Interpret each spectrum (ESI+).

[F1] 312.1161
86.0621=5 / 125.0305=9 C6H7NS+• / 125.0597=3 / 144.9553=8 / 165.0724=6 C10H13S+ / 169.0487=9 / 190.9956=6 / 194.0896=5 / 195.0863=7 / 210.9213=2 / 211.0763=6 C9H13N3OS+• / 221.1077=18 C15H13N2+ (loss of C2H5NOS) / 230.0655=7 / 234.0722=8 / 235.0748=10 C14H9N3O+• / 237.1018=5 C15H13N2O+ (loss of C2H5NS) / 247.1314=8 / 248.1206=9 / 250.1331=7 C16H16N3+ (loss of CH2OS) / 256.1119=9 / 264.1504=46 C17H18N3+ (loss of OS) / 269.0733=3 C15H13N2OS+ (loss of C2H5N) / 271.1739=3 / 277.1241=7 / 278.1359=7 / 299.2086=5 / 307.0188=7 / 312.1150=100 C17H18N3OS+ precursor
C17H18N3OS+; most likely C17H17N3OS as [M+H]+. No structure assigned. This scan alone may not settle the call. Retention time: 3.1 min.
Possible structures for C17H17N3OS [M+H]+ (probability): 6-piperazin-1-ylbenzo[b][1,4]benzothiazepine 11-oxide, O=S1c2ccccc2N=C(N2CCNCC2)c2ccccc21, p=24% | something else, p=76%

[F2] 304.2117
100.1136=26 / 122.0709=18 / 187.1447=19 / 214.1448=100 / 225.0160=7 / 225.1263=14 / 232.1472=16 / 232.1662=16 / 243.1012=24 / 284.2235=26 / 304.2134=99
Formula candidates: C15H30NO5+, score 0.14. Retention time: 3.9 min.

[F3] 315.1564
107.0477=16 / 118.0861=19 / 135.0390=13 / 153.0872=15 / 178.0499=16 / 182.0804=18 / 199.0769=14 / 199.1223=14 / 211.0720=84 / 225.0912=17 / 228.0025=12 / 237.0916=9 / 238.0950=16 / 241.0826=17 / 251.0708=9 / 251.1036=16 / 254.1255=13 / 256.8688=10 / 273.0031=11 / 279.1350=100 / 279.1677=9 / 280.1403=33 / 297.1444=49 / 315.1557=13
Ion formula C19H23O4+; adduct and structure open. This scan alone may not settle the call. Some main peaks are unassigned, so the spectrum may be mixed. Retention time: 2.9 min.

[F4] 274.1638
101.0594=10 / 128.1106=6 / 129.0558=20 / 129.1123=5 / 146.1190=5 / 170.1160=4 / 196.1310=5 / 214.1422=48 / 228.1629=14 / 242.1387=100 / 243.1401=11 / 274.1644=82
Neutral losses: CH4O to 242.1387, C2H4O2 to 214.1422. Formula candidates: C13H24NO5+, score 0.19. Retention time: 4.0 min.

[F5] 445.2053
111.0483=7 / 159.1168=7 C12H15+ / 183.1173=6 C14H15+ / 189.0900=11 C12H13O2+ / 199.1174=5 / 215.1297=7 / 230.1268=5 / 235.1370=6 / 247.1327=18 C15H19O3+ / 265.1417=100 C15H21O4+ / 266.1440=26 / 283.1583=6 / 295.0585=5 / 317.1323=4 / 332.0248=5 / 353.9765=7 / 424.2328=4
C21H33O10+; most likely C21H32O10 as [M+H]+. No structure assigned. This scan alone may not settle the call. Retention time: 2.7 min.
Possible structures for C21H32O10 [M+H]+ (probability): dihydrophaseic acid 4-O-glucoside, CC(C=CC1(O)C2(C)COC1(C)CC(OC1OC(CO)C(O)C(O)C1O)C2)=CC(=O)O, p=35% | something else, p=65%

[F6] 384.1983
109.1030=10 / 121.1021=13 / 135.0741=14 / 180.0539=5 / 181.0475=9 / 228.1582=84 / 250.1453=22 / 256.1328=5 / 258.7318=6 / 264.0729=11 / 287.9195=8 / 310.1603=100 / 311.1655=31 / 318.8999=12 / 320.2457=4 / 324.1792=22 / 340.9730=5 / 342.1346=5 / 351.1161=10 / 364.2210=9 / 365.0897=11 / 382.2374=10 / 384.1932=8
Neutral losses: C2H4O2 to 324.1792. Small ions: 121.1021 C9H13+. Retention time: 4.1 min.

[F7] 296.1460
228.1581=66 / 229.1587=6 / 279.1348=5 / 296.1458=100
C13H23NNaO5+; most likely C13H23NO5 as [M+Na]+. No structure assigned. Another ion of the same compound would help confirm this. Retention time: 4.0 min.

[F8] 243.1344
86.0995=15 / 96.0426=3 / 129.0625=7 / 132.1016=19 C6H14NO2+ / 133.1008=9 C10H13+ / 143.1090=9 / 158.0219=4 / 197.1270=68 C10H17N2O2+ (loss of CH2O2) / 198.1194=11 / 225.1210=32 / 243.1323=100 C11H19N2O4+ precursor
C11H19N2O4+; most likely C11H18N2O4 as [M+H]+. No structure assigned. This scan alone may not settle the call. Retention time: 2.4 min.
Possible structures for C11H18N2O4 [M+H]+ (probability): Pyroglutamylleucine, CC(C)CC(NC(=O)C1CCC(=O)N1)C(=O)O, p=37% | PyroglutamylIsoleucine, CCC(C)C(NC(=O)C1CCC(=O)N1)C(=O)O, p=10% | 2-[(5-oxopyrrolidine-2-carbonyl)amino]hexanoic acid, CCCCC(NC(=O)C1CCC(=O)N1)C(=O)O, p=4% | something else, p=49%

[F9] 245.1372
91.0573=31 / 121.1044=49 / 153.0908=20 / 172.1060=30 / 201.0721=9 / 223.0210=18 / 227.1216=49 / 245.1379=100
Ion formula C12H21O5+; adduct and structure open. This scan alone may not settle the call. Some main peaks are unassigned, so the spectrum may be mixed. Retention time: 3.2 min.

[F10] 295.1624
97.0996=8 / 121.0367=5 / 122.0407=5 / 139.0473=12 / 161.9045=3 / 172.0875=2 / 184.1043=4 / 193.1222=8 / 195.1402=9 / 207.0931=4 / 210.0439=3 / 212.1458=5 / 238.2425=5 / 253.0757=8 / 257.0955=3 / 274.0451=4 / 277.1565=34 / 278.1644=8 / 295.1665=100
Tentative composition C15H23N2O4+. This scan alone may not settle the call. Retention time: 3.3 min.

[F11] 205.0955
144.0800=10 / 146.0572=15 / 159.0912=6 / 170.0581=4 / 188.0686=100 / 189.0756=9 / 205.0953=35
Tentative composition C11H13N2O2+. This scan alone may not settle the call. Retention time: 1.8 min.

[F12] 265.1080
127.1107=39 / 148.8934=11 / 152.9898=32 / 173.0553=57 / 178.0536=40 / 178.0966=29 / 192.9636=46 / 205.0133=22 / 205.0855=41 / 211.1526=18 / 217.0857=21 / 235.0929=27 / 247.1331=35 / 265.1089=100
Ion formula C14H17O5+; adduct and structure open. This scan alone may not settle the call. Retention time: 3.2 min.

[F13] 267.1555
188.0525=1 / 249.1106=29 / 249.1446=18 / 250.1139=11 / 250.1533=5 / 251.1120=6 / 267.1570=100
Ion formula C13H24NaO4+; adduct and structure open. Retention time: 2.8 min.

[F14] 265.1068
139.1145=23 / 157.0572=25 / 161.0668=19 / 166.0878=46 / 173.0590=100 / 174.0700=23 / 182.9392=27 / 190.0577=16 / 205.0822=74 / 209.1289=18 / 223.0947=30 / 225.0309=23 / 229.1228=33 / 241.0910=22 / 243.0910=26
Tentative composition C14H17O5+. Possibly formed in the source. Some main peaks are unassigned, so the spectrum may be mixed. Retention time: 3.2 min.

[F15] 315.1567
92.0560=13 / 161.0528=12 / 167.0700=7 C9H11O3+ / 185.0995=12 / 185.1250=11 / 187.0697=4 / 211.0746=27 C14H11O2+ / 223.0856=7 / 226.0903=25 / 227.1430=4 C16H19O+ (loss of C3H4O3) / 237.0923=27 C16H13O2+ (loss of C3H10O2) / 238.0989=10 / 241.0867=9 C15H13O3+ (loss of C4H10O) / 249.1201=8 / 279.1370=100 C19H19O2+ (loss of 2 H2O) / 280.1403=28 / 297.1474=56 C19H21O3+ (loss of H2O) / 297.2377=10 / 298.1487=11 / 305.0885=5 / 313.1612=11 / 315.1606=8 C19H23O4+ precursor
C19H23O4+; most likely C19H22O4 as [M+H]+. No structure assigned. This scan alone may not settle the call. Retention time: 2.9 min.

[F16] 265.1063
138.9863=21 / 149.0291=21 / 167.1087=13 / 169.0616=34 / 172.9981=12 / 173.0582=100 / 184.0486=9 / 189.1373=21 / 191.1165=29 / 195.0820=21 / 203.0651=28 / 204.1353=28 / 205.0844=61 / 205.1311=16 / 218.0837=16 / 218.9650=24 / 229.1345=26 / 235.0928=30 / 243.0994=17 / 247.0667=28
Tentative composition C14H17O5+. Possibly formed in the source. Some main peaks are unassigned, so the spectrum may be mixed. Retention time: 3.2 min.

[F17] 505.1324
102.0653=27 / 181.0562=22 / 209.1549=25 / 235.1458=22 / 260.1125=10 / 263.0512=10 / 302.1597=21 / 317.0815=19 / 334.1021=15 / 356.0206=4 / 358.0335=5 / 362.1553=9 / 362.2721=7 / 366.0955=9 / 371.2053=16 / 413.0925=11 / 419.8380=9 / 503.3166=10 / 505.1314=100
Tentative composition C22H26NaO12+. This scan alone may not settle the call. Retention time: 3.1 min.

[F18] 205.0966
132.0803=4 C9H10N+ (loss of C2H3NO2) / 146.0576=24 / 159.0912=4 C10H11N2+ (loss of CH2O2) / 188.0694=100 C11H10NO2+ (loss of NH3) / 189.0718=12 / 205.0940=32
C11H13N2O2+; most likely C11H12N2O2 as [M+H]+. No structure assigned. This scan alone may not settle the call. Retention time: 1.7 min.
Possible structures for C11H12N2O2 [M+H]+ (probability): 2-(1H-indol-3-ylmethylamino)acetic acid, O=C(O)CNCc1c[nH]c2ccccc12, p=12% | Tryptophan, NC(Cc1c[nH]c2ccccc12)C(=O)O, p=12% | Isotryptophan, NC(Cc1cc2ccccc2[nH]1)C(=O)O, p=7% | something else, p=69%

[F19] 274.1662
95.0162=19 / 128.1062=100 C7H14NO+ / 146.1231=13 / 181.9273=5 / 190.0354=14 / 242.1468=12 / 272.2265=10
Tentative composition C13H24NO5+. This scan alone may not settle the call. Retention time: 3.9 min.

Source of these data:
Organism or sample type: Homo sapiens
Mass spectrometer: maXis
Preparation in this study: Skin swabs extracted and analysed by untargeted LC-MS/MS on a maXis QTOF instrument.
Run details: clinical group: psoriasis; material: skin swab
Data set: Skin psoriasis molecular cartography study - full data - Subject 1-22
Tags: Skin, Psoriasis
